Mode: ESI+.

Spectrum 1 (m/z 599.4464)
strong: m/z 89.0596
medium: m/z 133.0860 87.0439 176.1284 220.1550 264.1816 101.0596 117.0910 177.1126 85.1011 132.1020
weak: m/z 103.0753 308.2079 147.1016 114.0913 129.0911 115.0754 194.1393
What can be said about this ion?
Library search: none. Formula: undetermined. Fragments with one fitting formula: 147.1016 C7H15O3+, 132.1020 C6H14NO2+, 129.0911 C7H13O2+, 117.0910 C6H13O2+, 115.0754 C6H11O2+, 114.0913 C6H12NO+, 103.0753 C5H11O2+, 101.0596 C5H9O2+, 89.0596 C4H9O2+, 87.0439 C4H7O2+, 85.1011 C6H13+. Commonly read as 89.0596 (polyethylene glycol unit), though other structures fit. Elutes at 9.9 min.

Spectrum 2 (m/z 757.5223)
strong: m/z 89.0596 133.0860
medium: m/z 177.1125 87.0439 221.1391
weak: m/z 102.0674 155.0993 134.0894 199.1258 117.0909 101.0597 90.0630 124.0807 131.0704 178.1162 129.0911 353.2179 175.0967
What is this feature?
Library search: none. Formula: undetermined. Fragments with one fitting formula: 131.0704 C6H11O3+, 129.0911 C7H13O2+, 117.0909 C6H13O2+, 101.0597 C5H9O2+, 89.0596 C4H9O2+, 87.0439 C4H7O2+. Commonly read as 89.0596 (polyethylene glycol unit), though other structures fit. Elutes at 9.7 min.

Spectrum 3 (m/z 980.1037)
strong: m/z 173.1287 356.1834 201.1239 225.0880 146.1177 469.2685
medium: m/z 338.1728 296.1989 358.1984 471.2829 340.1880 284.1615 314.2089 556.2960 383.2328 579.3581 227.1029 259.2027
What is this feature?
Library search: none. Formula: undetermined. Fragments with one fitting formula: 173.1287 C8H17N2O2+, 146.1177 C7H16NO2+. Elutes at 9.7 min.

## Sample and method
Source: Burkholderia
MS platform: Orbitrap ID-X
Genotype: empty vector control
Extract: XAD resin
Method: Orbitrap ID-X LC-MS/MS
Data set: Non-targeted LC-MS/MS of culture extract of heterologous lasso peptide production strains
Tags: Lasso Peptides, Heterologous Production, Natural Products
